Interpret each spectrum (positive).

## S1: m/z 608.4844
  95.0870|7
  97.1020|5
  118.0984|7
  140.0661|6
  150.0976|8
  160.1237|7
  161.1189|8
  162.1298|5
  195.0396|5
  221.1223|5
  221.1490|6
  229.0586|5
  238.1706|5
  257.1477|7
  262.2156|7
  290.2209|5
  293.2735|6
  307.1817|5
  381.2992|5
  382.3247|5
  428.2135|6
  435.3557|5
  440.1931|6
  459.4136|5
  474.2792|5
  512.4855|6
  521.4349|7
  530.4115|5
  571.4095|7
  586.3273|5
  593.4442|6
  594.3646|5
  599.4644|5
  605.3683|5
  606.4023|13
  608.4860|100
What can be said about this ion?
Composition C34H67NNaO6+; not identified further. This ion alone may not settle the call. RT 487 s.

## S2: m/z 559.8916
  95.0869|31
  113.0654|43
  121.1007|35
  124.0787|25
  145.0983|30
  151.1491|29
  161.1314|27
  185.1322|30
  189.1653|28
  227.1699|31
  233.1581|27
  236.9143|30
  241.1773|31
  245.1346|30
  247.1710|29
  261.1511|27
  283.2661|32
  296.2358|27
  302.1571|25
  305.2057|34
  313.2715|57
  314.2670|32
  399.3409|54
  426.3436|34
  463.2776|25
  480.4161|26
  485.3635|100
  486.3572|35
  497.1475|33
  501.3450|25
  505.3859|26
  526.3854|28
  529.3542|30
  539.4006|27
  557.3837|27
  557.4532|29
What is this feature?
Small ions: 121.1007 C9H13+. RT 479 s.

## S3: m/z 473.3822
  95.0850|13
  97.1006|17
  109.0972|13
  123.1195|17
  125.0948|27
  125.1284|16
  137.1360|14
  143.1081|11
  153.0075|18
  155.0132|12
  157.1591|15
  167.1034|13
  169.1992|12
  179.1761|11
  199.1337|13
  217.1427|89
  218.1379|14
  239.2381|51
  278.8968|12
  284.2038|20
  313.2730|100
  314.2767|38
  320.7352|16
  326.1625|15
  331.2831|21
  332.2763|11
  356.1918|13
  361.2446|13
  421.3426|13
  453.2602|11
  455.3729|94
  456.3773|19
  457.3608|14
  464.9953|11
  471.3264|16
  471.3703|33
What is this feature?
Composition C27H53O6+; not identified further. This scan alone may not settle the call. RT 488 s.

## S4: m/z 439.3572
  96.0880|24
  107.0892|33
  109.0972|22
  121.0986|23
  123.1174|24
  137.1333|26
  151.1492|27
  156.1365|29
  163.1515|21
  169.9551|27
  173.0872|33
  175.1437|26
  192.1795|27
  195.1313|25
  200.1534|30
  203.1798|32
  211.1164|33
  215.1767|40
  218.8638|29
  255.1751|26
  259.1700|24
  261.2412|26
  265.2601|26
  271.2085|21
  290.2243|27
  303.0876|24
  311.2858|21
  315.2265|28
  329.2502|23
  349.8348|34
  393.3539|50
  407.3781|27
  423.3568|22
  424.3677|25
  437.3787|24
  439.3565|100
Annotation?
Tentative composition C30H47O2+. Much of the strong signal is not assigned to this ion. RT 488 s.

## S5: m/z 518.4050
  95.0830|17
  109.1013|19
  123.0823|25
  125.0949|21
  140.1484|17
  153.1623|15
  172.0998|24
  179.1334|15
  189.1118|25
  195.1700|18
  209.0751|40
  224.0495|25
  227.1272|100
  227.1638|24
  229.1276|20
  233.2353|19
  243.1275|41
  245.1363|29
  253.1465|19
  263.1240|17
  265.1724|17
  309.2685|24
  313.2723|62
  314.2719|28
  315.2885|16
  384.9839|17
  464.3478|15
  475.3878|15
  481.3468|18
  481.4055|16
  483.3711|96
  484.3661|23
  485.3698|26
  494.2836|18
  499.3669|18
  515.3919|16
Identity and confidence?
Tentative composition C28H56NO7+. RT 482 s.

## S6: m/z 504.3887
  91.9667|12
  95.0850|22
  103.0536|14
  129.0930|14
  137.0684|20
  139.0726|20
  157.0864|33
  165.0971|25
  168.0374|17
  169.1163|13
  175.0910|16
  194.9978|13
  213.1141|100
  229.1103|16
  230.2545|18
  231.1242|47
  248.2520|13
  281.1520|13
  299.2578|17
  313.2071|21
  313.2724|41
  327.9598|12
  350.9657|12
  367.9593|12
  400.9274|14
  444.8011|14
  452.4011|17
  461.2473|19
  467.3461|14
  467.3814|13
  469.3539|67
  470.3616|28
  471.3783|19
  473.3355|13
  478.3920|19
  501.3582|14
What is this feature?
Small ions: 157.0864 C8H13O3+, 103.0536 C8H7+, 95.0850 C7H11+. RT 476 s.

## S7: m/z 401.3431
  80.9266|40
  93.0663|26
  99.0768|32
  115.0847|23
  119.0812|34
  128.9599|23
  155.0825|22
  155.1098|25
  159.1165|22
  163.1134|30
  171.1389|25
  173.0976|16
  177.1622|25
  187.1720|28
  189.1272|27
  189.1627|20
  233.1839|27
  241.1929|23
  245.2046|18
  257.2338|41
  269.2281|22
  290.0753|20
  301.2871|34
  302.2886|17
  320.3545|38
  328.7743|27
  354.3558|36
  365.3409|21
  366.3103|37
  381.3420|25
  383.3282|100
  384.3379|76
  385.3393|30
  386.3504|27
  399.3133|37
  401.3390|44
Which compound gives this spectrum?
Small ions: 159.1165 C12H15+, 119.0812 C4H11N2O2+. RT 484 s.

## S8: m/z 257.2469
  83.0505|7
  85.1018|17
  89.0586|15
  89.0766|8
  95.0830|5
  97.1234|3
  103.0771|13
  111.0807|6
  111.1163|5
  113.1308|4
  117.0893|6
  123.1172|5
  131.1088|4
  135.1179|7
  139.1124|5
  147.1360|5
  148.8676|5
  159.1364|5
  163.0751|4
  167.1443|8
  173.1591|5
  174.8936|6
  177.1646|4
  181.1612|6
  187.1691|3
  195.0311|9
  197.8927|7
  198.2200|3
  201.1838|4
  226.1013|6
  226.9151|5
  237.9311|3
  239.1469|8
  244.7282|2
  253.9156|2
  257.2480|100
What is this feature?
Tentative composition C16H33O2+. RT 473 s.

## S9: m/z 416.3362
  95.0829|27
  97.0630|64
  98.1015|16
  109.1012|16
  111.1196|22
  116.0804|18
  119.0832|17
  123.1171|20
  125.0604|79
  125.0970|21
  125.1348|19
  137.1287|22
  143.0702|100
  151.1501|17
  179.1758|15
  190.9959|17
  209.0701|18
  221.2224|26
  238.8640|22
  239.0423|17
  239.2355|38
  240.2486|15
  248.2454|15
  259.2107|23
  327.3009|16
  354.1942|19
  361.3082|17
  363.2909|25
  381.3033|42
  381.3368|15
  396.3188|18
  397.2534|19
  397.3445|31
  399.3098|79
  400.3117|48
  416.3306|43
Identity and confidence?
Tentative composition C23H46NO5+. This scan alone may not settle the call. RT 480 s.

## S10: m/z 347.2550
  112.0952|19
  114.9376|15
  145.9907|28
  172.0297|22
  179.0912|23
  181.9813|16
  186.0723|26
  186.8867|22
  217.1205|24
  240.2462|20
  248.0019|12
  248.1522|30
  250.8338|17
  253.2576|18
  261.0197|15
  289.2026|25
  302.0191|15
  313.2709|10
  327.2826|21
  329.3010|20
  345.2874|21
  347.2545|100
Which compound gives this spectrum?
Composition C20H36NaO3+; not identified further. This ion alone may not settle the call. Much of the strong signal is not assigned to this ion. RT 468 s.

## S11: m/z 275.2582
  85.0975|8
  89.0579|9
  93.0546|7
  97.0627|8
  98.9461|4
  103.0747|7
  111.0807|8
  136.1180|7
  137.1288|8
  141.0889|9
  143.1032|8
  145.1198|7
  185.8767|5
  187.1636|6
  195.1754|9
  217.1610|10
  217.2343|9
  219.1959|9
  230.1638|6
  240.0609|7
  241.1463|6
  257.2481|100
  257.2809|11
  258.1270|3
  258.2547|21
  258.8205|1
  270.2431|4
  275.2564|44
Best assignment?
Tentative composition C16H35O3+. RT 474 s.
Assigned peaks: 93.0546: C3H9O3+; 103.0747: C5H11O2+; 111.0807: C7H11O+; 219.1959: C12H27O3+ loss of C4H8; 257.2481: C16H33O2+ loss of H2O; 275.2564: precursor

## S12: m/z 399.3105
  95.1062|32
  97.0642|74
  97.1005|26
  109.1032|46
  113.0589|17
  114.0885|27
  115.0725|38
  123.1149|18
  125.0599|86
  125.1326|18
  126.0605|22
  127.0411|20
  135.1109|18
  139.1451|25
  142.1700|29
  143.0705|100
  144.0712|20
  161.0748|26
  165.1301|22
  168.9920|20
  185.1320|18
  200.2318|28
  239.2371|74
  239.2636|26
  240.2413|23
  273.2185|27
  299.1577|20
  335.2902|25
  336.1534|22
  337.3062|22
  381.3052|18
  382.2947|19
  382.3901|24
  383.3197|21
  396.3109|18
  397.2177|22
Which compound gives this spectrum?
Small ions: 143.0705 C7H11O3+, 125.1326 C9H17+, 125.0599 C7H9O2+, 97.1005 C7H13+. Formula candidates: C23H43O5+ (score 0.22, explains 34%). RT 480 s.

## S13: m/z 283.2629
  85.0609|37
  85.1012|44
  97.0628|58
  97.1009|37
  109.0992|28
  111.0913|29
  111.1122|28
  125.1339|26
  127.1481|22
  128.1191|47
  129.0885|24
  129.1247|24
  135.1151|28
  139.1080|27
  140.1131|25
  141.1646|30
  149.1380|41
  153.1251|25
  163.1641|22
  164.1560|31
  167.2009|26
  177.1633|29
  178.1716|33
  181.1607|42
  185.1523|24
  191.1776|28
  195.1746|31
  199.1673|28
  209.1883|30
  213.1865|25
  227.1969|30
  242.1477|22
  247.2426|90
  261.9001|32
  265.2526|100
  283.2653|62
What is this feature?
Mass differences fit H2O to 265.2526, 2 H2O to 247.2426. Small ions: 127.1481 C9H19+, 97.1009 C7H13+, 85.1012 C6H13+. RT 479 s.

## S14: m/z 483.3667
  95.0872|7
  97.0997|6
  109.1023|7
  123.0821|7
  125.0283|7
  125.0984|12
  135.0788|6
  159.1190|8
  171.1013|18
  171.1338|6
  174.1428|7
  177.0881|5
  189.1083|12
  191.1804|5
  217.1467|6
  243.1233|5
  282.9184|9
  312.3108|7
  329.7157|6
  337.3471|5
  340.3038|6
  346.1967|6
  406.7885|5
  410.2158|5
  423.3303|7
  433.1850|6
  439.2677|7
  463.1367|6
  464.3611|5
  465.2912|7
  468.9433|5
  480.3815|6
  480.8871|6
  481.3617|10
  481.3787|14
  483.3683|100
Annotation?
Tentative composition C28H51O6+. May be an in-source fragment. RT 484 s.

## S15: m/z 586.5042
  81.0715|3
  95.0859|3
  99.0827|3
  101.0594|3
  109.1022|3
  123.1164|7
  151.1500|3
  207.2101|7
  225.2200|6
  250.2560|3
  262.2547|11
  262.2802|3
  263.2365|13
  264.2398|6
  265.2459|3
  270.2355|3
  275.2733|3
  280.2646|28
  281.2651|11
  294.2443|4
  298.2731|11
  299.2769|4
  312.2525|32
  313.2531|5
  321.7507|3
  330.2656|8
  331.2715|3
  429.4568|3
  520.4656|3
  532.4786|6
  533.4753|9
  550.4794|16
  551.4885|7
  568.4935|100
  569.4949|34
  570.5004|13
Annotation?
Tentatively the lipid Cer 34:1;O5 (C34H67NO6, [M+H]+). RT 487 s.
Assigned peaks: 123.1164: C9H15+; 207.2101: C15H27+; 263.2365: C18H31O+; 280.2646: C18H34NO+; 298.2731: C18H36NO2+; 312.2525: C18H34NO3+; 533.4753: C31H65O6+ loss of C3H3N; 568.4935: C34H66NO5+ loss of H2O

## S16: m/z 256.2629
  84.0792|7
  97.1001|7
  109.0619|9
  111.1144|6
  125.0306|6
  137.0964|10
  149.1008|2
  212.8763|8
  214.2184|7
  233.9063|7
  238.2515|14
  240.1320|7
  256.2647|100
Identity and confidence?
Mass differences fit H2O to 238.2515. RT 488 s.

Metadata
Sample origin: Homo sapiens
Instrument: maXis
Sample metadata: method: C18 reverse phase, ESI positive, maXis; clinical group: psoriasis; extract: ethanol-water (1:1); material: skin swab
Data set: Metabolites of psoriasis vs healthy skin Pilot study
